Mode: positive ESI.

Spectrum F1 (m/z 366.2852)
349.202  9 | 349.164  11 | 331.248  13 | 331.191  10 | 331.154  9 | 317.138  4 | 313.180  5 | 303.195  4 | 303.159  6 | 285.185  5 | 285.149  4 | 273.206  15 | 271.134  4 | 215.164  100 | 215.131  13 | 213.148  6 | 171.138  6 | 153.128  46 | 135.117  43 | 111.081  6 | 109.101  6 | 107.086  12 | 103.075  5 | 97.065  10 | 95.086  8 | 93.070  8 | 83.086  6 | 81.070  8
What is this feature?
Ion formula C18H40NO6+; adduct and structure open. A better scan would help confirm this. Much of the strong signal is not assigned to this ion. Retention 8.2 min.

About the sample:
Source given for the study: Ocean Environmental Samples
Mass spectrometer: Q Exactive
Study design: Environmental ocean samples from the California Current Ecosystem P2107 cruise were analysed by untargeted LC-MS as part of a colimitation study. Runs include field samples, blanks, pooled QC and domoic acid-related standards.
Run details: method: Q Exactive
Dataset: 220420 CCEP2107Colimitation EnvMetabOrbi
